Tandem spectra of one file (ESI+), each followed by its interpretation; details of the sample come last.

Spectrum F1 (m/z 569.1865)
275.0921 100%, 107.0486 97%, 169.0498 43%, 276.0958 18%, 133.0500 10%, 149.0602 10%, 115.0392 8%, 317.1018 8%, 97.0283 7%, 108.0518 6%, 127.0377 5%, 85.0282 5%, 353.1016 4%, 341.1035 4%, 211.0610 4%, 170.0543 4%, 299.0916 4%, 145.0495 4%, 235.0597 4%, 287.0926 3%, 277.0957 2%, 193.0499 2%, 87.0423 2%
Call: Likely formula C26H32O14 ([M+H]+, ion C26H33O14+). Likely class: Flavonoids. Retention 209 s.
Possible structures for C26H32O14 [M+H]+ (probability): O=C(CCc1ccc(O)cc1)c1c(O)cc(O)cc1OC1OC(COC2OCC(O)C(O)C2O)C(O)C(O)C1O 0.30; Phloretin xylosyl-galactoside, O=C(CCc1ccc(O)cc1)c1c(O)cc(O)cc1OC1OC(CO)C(O)C(O)C1OC1OC(CO)C(O)C1O 0.04; not listed 0.66
Peak formulas, by exact mass: 85.0282 = C4H5O2+; 97.0283 = C5H5O2+; 107.0486 = C7H7O+; 115.0392 = C5H7O3+; 133.0500 = C5H9O4+; 149.0602 = C9H9O2+; 169.0498 = C8H9O4+; 211.0610 = C10H11O5+; 275.0921 = C15H15O5+; 317.1018 = C17H17O6+

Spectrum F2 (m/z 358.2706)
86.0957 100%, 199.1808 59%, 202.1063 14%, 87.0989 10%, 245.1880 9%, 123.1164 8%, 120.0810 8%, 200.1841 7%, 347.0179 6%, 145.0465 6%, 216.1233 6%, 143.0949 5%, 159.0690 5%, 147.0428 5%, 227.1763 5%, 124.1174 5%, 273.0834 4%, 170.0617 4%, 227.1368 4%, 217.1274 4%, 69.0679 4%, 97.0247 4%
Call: Likely formula C18H35N3O4 ([M+H]+, ion C18H36N3O4+). Retention 210 s.
Possible structures for C18H35N3O4 [M+H]+ (probability): Leu-leu-leu, CC(C)CC(N)C(=O)NC(CC(C)C)C(=O)NC(CC(C)C)C(=O)O 0.15; Ile-Ile-Ile, CCC(C)C(N)C(=O)NC(C(=O)NC(C(=O)O)C(C)CC)C(C)CC 0.04; not listed 0.81
Peak formulas, by exact mass: 86.0957 = C5H12N+; 120.0810 = C8H10N+; 123.1164 = C9H15+; 199.1808 = C11H23N2O+ (C7H13NO3 lost); 216.1233 = C10H18NO4+ (C8H18N2 lost); 227.1763 = C12H23N2O2+ (C6H13NO2 lost)

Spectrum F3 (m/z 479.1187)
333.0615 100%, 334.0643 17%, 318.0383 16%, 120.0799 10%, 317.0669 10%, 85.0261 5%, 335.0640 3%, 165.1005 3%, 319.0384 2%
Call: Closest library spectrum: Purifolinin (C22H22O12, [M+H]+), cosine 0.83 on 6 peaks; too weak to name it. Retention 211 s.

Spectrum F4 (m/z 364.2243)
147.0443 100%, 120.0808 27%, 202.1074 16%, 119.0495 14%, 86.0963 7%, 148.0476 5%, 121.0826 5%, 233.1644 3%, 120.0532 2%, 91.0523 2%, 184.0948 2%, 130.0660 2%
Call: Likely formula C19H29N3O4 ([M+H]+, ion C19H30N3O4+). Retention 211 s.
Peak formulas, by exact mass: 86.0963 = C5H12N+; 119.0495 = C8H7O+; 120.0808 = C8H10N+; 147.0443 = C9H7O2+; 202.1074 = C9H16NO4+ (C10H14N2 lost)

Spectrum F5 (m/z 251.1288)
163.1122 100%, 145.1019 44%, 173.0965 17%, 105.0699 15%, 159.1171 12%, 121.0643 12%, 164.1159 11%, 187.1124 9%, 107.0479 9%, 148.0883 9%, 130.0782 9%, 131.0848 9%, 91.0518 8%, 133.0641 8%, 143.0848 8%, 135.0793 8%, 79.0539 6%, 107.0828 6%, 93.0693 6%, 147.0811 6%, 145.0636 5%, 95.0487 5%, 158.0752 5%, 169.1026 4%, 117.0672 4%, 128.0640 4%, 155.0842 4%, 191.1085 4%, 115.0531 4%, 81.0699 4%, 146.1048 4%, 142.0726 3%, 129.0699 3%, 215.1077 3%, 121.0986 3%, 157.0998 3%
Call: Likely formula C14H18O4 ([M+H]+, ion C14H19O4+). Retention 216 s.
Peak formulas, by exact mass: 79.0539 = C6H7+ (C8H12O4 lost); 93.0693 = C7H9+ (C7H10O4 lost); 95.0487 = C6H7O+ (C8H12O3 lost); 105.0699 = C8H9+ (C6H10O4 lost); 121.0643 = C8H9O+ (C6H10O3 lost); 131.0848 = C10H11+ (C4H8O4 lost); 133.0641 = C9H9O+ (C5H10O3 lost); 143.0848 = C11H11+ (C3H8O4 lost); 145.1019 = C11H13+ (C3H6O4 lost); 147.0811 = C10H11O+ (C4H8O3 lost); 159.1171 = C12H15+ (C2H4O4 lost); 163.1122 = C11H15O+ (C3H4O3 lost); 173.0965 = C12H13O+ (C2H6O3 lost); 187.1124 = C13H15O+ (CH2O2 + H2O lost)

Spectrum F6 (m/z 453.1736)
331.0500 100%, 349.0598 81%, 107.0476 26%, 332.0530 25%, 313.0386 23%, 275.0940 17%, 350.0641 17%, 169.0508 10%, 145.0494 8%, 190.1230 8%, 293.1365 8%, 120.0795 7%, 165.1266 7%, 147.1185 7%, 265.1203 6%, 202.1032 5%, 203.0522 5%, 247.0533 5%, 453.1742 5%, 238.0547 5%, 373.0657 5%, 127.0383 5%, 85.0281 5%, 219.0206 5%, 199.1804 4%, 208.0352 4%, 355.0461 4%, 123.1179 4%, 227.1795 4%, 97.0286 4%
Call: Ion formula C20H30NaO10+; adduct and structure open. This scan alone may not settle the call. Some main peaks are unassigned, so the spectrum may be mixed. Retention 218 s.

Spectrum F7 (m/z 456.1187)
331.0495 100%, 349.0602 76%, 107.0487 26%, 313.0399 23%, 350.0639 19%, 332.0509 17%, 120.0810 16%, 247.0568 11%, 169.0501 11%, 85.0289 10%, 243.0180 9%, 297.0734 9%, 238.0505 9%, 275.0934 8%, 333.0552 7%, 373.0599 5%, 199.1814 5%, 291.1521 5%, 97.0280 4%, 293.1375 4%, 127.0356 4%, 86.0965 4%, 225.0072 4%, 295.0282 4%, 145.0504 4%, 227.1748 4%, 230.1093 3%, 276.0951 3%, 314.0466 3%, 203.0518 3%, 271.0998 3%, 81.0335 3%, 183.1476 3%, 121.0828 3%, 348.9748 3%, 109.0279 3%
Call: By mass alone: 120.0810 C8H10N+, 85.0289 C4H5O2+. Possible markers: 120.0810 (phenylalanine immonium). Retention 219 s.

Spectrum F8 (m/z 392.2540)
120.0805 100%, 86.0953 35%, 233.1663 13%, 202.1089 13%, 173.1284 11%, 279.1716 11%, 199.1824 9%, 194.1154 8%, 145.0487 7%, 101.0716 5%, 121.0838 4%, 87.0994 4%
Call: [M+H]+ of C21H33N3O4; a weak lead is Phe-Leu-Ile, CCC(C)C(NC(=O)C(CC(C)C)NC(=O)C(N)Cc1ccccc1)C(=O)O or something close to it. Likely class: Polypeptides. Retention 225 s.
Peak formulas, by exact mass: 101.0716 = C4H9N2O+; 120.0805 = C8H10N+; 145.0487 = C6H9O4+; 173.1284 = C8H17N2O2+

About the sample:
Source given for the study: food metagenome
Instrument: maXis
Sample metadata: time: day 10 of fermentation; method: C18 reverse phase, positive ESI, maXis Impact HD; material: particulate matter from fermenting juice; strain: apple variety Granny; extract: methanol; latitude and longitude as deposited: 33.09 N, 116.64 W
Title: GFOP - Food - Plate1-26;28
Accession: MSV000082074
